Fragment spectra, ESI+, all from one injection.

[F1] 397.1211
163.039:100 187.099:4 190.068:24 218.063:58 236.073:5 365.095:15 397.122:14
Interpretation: C21H21N2O4S+; most likely C21H20N2O4S as [M+H]+. No structure assigned. (p = 0.73). tR 924 s.
Annotated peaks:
  163.039: C9H7O3+
  190.068: C11H12NS+
  218.063: C12H12NOS+
  236.073: C12H14NO2S+
  365.095: C20H17N2O3S+
  397.122: C21H21N2O4S+ (precursor)

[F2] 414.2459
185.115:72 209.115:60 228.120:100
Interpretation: Ranked ion formulas (unconfirmed): C19H37NNaO7+ (97% of fragment height). Top candidate: [M+Na]+ of C19H37NO7. If C19H37NNaO7+: assigned ions: 228.120 C9H19NNaO4+, 209.115 C10H18NaO3+, 185.115 C8H18NaO3+. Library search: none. tR 927 s.

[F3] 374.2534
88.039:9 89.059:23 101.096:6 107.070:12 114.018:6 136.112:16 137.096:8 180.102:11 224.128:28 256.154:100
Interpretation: C19H36NO6+; most likely C19H35NO6 as [M+H]+. No structure assigned. (p = 0.83). tR 928 s.
Annotated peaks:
  88.039: C3H6NO2+
  89.059: C4H9O2+
  101.096: C6H13O+
  107.070: C4H11O3+
  114.018: C4H4NO3+
  136.112: C9H14N+
  137.096: C9H13O+
  180.102: C10H14NO2+
  256.154: C13H22NO4+

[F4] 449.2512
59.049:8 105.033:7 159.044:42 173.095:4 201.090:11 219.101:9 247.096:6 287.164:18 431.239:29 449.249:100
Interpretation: Small ions: 59.049 C3H7O+. No confident formula. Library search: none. tR 935 s.

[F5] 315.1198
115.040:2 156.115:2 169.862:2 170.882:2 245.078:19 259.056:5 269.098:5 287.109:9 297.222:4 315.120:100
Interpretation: Composition C16H20NaO5+; not identified further. A better scan would help confirm this. tR 952 s.

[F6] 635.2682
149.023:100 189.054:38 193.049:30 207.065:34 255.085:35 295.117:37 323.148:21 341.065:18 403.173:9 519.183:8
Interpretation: C32H43O13+; most likely C32H42O13 as [M+H]+. No structure assigned. Another ion of the same compound would help confirm this. (p = 0.88). tR 954 s.
Annotated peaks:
  149.023: C8H5O3+
  189.054: C11H9O3+
  193.049: C10H9O4+
  207.065: C11H11O4+
  295.117: C15H19O6+
  323.148: C17H23O6+
  341.065: C18H13O7+

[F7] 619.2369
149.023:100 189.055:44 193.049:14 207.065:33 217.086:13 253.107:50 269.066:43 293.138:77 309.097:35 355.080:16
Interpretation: Best ion formula, uncertain: C31H39O13+. (p = 0.53). tR 961 s.
Annotated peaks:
  149.023: C8H5O3+
  189.055: C11H9O3+
  193.049: C10H9O4+
  207.065: C11H11O4+
  217.086: C13H13O3+
  253.107: C13H17O5+
  269.066: C12H13O7+
  293.138: C16H21O5+
  309.097: C15H17O7+
  355.080: C19H15O7+

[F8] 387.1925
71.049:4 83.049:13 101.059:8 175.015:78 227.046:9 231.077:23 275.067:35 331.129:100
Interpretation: Best ion formula, uncertain: C21H27N2O5+. (p = 0.75). tR 965 s.
Annotated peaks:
  71.049: C4H7O+
  83.049: C5H7O+
  101.059: C5H9O2+
  227.046: C12H7N2O3+
  231.077: C12H11N2O3+
  275.067: C13H11N2O5+
  331.129: C17H19N2O5+

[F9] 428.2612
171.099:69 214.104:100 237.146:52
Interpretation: C20H39NNaO7+; most likely C20H39NO7 as [M+Na]+. No structure assigned. (p = 0.80). tR 969 s.
Annotated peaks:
  171.099: C7H16NaO3+
  214.104: C8H17NNaO4+
  237.146: C12H22NaO3+

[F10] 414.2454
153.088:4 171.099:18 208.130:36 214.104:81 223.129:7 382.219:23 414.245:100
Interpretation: Precursor loses CH4O to 382.219. Ranked ion formulas (unconfirmed): C19H37NNaO7+ (77% of fragment height). Top candidate: [M+Na]+ of C19H37NO7. If C19H37NNaO7+: fragments: 382.219 C18H33NNaO6+, 223.129 C11H20NaO3+, 214.104 C8H17NNaO4+, 208.130 C10H19NNaO2+, 171.099 C7H16NaO3+, 153.088 C7H14NaO2+. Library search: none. tR 970 s.

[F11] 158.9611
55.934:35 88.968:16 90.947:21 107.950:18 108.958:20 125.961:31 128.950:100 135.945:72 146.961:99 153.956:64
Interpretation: Likely inorganic or metal-containing ion. (p = 0.80). tR 974 s.

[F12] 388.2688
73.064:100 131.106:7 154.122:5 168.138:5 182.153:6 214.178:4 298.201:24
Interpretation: Best ion formula, uncertain: C20H38NO6+. (p = 0.54). tR 976 s.
Annotated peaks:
  73.064: C4H9O+
  131.106: C7H15O2+
  154.122: C9H16NO+
  168.138: C10H18NO+
  182.153: C11H20NO+
  298.201: C16H28NO4+

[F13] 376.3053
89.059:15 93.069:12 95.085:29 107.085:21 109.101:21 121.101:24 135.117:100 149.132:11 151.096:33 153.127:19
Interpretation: C20H42NO5+; most likely C20H38O5 as [M+NH4]+. No structure assigned. (p = 0.86). tR 978 s.
Annotated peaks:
  93.069: C7H9+
  95.085: C7H11+
  107.085: C8H11+
  109.101: C8H13+
  121.101: C9H13+
  135.117: C10H15+
  149.132: C11H17+
  151.096: C6H15O4+
  153.127: C10H17O+

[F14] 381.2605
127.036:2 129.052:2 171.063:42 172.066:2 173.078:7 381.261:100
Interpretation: Best ion formula, uncertain: C20H38NaO5+. A better scan would help confirm this. (p = 0.79). tR 987 s.
Annotated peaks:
  127.036: C4H8NaO3+
  129.052: C4H10NaO3+
  171.063: C6H12NaO4+
  173.078: C6H14NaO4+
  381.261: C20H38NaO5+ (precursor)

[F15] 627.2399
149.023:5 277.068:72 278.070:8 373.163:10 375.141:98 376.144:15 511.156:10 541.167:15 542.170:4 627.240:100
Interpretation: C31H40NaO12+; most likely C31H40O12 as [M+Na]+. No structure assigned. (p = 0.88). tR 988 s.
Annotated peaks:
  149.023: C8H5O3+
  277.068: C12H14NaO6+
  375.141: C18H24NaO7+
  511.156: C25H28NaO10+
  627.240: C31H40NaO12+ (precursor)

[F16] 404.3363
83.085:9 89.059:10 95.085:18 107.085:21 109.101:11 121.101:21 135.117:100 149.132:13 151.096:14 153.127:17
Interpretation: Best ion formula, uncertain: C22H46NO5+. A better scan would help confirm this. (p = 0.72). tR 990 s.
Annotated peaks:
  83.085: C6H11+
  95.085: C7H11+
  107.085: C8H11+
  109.101: C8H13+
  121.101: C9H13+
  135.117: C10H15+
  149.132: C11H17+
  151.096: C6H15O4+
  153.127: C10H17O+

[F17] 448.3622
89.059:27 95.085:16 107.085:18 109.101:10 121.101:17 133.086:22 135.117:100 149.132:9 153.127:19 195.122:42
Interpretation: C24H50NO6+; most likely C24H46O6 as [M+NH4]+. No structure assigned. (p = 0.87). tR 999 s.
Annotated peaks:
  95.085: C7H11+
  107.085: C8H11+
  109.101: C8H13+
  121.101: C9H13+
  135.117: C10H15+
  149.132: C11H17+
  153.127: C10H17O+
  195.122: C8H19O5+

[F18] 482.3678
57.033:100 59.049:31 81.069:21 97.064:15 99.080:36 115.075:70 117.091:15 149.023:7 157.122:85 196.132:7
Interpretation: C24H52NO8+; most likely C24H48O8 as [M+NH4]+. No structure assigned. Class: Organooxygen compounds. (p = 0.87). tR 1003 s.
Annotated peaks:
  57.033: C3H5O+
  59.049: C3H7O+
  81.069: C6H9+
  97.064: C6H9O+
  99.080: C6H11O+
  115.075: C6H11O2+
  117.091: C6H13O2+
  149.023: C8H5O3+
  157.122: C9H17O2+
  196.132: C11H18NO2+
Possible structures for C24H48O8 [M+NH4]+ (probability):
  C=CCOCC(C)OCC(C)OCC(C)OCC(C)OCC(C)OCC(C)OCC(C)O (in silico) (0.22)
  none of these (0.78)

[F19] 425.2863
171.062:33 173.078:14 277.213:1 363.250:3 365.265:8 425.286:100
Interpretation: C22H42NaO6+; most likely C22H42O6 as [M+Na]+. No structure assigned. (p = 0.85). tR 1004 s.
Annotated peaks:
  171.062: C6H12NaO4+
  173.078: C6H14NaO4+
  277.213: C16H30NaO2+
  363.250: C20H36NaO4+
  365.265: C20H38NaO4+
  425.286: C22H42NaO6+ (precursor)

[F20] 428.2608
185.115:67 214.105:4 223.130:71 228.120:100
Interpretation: Ranked ion formulas (unconfirmed): C20H39NNaO7+ (94% of fragment height). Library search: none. tR 1004 s.

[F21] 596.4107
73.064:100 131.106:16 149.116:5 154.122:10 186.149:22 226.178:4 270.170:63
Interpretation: Small ions: 154.122 C9H16NO+, 131.106 C7H15O2+, 73.064 C4H9O+. No confident formula. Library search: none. tR 1008 s.

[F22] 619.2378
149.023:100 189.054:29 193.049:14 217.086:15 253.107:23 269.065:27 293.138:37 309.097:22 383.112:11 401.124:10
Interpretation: Best ion formula, uncertain: C31H39O13+. (p = 0.53). tR 1010 s.
Annotated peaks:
  149.023: C8H5O3+
  189.054: C11H9O3+
  193.049: C10H9O4+
  217.086: C13H13O3+
  253.107: C13H17O5+
  269.065: C12H13O7+
  293.138: C16H21O5+
  309.097: C15H17O7+
  383.112: C21H19O7+

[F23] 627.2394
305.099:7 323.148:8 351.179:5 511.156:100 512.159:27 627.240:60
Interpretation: C31H40NaO12+; most likely C31H40O12 as [M+Na]+. No structure assigned. Class: Benzene and substituted derivatives. (p = 0.77). tR 1014 s.
Annotated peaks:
  305.099: C14H18NaO6+
  323.148: C17H23O6+
  351.179: C19H27O6+
  511.156: C25H28NaO10+
  627.240: C31H40NaO12+ (precursor)

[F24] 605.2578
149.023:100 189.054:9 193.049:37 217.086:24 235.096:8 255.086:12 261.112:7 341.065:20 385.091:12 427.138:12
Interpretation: C31H41O12+; most likely C31H40O12 as [M+H]+. No structure assigned. (p = 0.88). tR 1017 s.
Annotated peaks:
  149.023: C8H5O3+
  189.054: C11H9O3+
  193.049: C10H9O4+
  217.086: C13H13O3+
  235.096: C13H15O4+
  255.086: C12H15O6+
  261.112: C15H17O4+
  341.065: C18H13O7+
  385.091: C20H17O8+
  427.138: C23H23O8+

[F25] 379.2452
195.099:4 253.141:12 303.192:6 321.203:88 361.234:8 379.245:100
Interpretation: C20H36NaO5+; most likely C20H36O5 as [M+Na]+. No structure assigned. (p = 0.79). tR 1019 s.
Annotated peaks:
  195.099: C9H16NaO3+
  253.141: C12H22NaO4+
  303.192: C17H28NaO3+
  321.203: C17H30NaO4+
  361.234: C20H34NaO4+
  379.245: C20H36NaO5+ (precursor)

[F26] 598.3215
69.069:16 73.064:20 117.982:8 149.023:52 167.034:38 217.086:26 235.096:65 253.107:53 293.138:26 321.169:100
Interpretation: Best ion formula, uncertain: C30H48NO11+. (p = 0.58). tR 1020 s.
Annotated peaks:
  69.069: C5H9+
  73.064: C4H9O+
  149.023: C8H5O3+
  167.034: C8H7O4+
  217.086: C13H13O3+
  235.096: C13H15O4+
  253.107: C13H17O5+
  293.138: C16H21O5+
  321.169: C18H25O5+

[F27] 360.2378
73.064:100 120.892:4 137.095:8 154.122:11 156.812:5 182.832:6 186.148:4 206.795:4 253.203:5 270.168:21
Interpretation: Small ions: 154.122 C9H16NO+, 73.064 C4H9O+. Ranked ion formulas (unconfirmed): C18H34NO6+ (40% of fragment height). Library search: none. tR 1026 s.

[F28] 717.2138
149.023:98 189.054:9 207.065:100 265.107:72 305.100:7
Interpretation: Best ion formula, uncertain: C36H38NaO14+. Class: Carboxylic acids and derivatives. (p = 0.66). tR 1027 s.
Annotated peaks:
  149.023: C8H5O3+
  189.054: C11H9O3+
  207.065: C11H11O4+
  265.107: C14H17O5+
  305.100: C14H18NaO6+
Possible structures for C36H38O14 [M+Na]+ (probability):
  CC(O)COC(=O)c1ccc(C(=O)OCC(C)OC(=O)c2ccc(C(=O)OCC(C)OC(=O)c3ccc(C(=O)OCC(C)O)cc3)cc2)cc1 (0.13)
  CC(O)COC(=O)c1ccccc1C(=O)OCC(C)OC(=O)c1ccccc1C(=O)OC(C)COC(=O)c1ccccc1C(=O)OCC(C)O (in silico) (0.06)
  CC(O)COC(=O)c1ccccc1C(=O)OC(C)COC(=O)c1ccccc1C(=O)OCC(C)OC(=O)c1ccccc1C(=O)OCC(C)O (in silico) (0.03)
  none of these (0.78)

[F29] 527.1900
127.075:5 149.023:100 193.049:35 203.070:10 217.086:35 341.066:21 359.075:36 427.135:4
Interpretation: Best ion formula, uncertain: C28H31O10+. (p = 0.69). tR 1033 s.
Annotated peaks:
  127.075: C7H11O2+
  149.023: C8H5O3+
  193.049: C10H9O4+
  203.070: C12H11O3+
  217.086: C13H13O3+
  359.075: C18H15O8+

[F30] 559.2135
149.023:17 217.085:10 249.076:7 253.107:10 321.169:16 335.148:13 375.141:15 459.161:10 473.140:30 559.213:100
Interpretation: C27H36NaO11+; most likely C27H36O11 as [M+Na]+. No structure assigned. (p = 0.84). tR 1034 s.
Annotated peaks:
  149.023: C8H5O3+
  217.085: C13H13O3+
  249.076: C13H13O5+
  253.107: C13H17O5+
  321.169: C18H25O5+
  335.148: C18H23O6+
  375.141: C18H24NaO7+
  459.161: C22H28NaO9+
  473.140: C22H26NaO10+
  559.213: C27H36NaO11+ (precursor)

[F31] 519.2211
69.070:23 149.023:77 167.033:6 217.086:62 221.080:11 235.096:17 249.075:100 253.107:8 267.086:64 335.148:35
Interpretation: Ranked ion formulas (unconfirmed): C27H35O10+ (94% of fragment height). If C27H35O10+: main product ions: 335.148 C18H23O6+, 267.086 C13H15O6+, 253.107 C13H17O5+, 249.075 C13H13O5+, 235.096 C13H15O4+, 221.080 C12H13O4+, 217.086 C13H13O3+, 167.033 C8H7O4+, 149.023 C8H5O3+, 69.070 C5H9+. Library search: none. tR 1035 s.

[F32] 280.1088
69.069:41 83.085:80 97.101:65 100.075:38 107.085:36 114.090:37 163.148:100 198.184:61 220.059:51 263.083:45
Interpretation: Precursor loses NH3 to 263.083. Small ions: 163.148 C12H19+, 107.085 C8H11+, 97.101 C7H13+, 83.085 C6H11+, 69.069 C5H9+. Ranked ion formulas (unconfirmed): C14H19NO3P+ (49% of fragment height). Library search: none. tR 1037 s.

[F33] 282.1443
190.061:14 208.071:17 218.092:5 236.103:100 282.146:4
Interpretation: [M+H]+ of C13H19N3O4; best candidate, uncertain: CCOC(=O)C(=CNc1cc(C)nn1C)C(=O)OCC. (p = 0.52). tR 1037 s.
Annotated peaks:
  208.071: C9H10N3O3+
  218.092: C11H12N3O2+
  236.103: C11H14N3O3+
  282.146: C13H20N3O4+ (precursor)
Possible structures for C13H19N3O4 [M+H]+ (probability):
  CCOC(=O)C(=CNc1cc(C)nn1C)C(=O)OCC (0.52)
  CCOC(=O)C(=CNc1ccnn1CC)C(=O)OCC (0.06)
  CCOC(=O)Nc1cc(NC(=O)OCC)c(C)nc1C (0.05)
  none of these (0.37)

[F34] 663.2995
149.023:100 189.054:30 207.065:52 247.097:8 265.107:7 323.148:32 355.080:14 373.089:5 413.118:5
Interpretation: C34H47O13+; most likely C34H46O13 as [M+H]+. No structure assigned. Class: Carboxylic acids and derivatives. (p = 0.83). tR 1038 s.
Annotated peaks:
  149.023: C8H5O3+
  189.054: C11H9O3+
  207.065: C11H11O4+
  247.097: C14H15O4+
  265.107: C14H17O5+
  323.148: C17H23O6+
  355.080: C19H15O7+

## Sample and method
Mass spectrometer: Q Exactive
Sample: run type: blank
Title: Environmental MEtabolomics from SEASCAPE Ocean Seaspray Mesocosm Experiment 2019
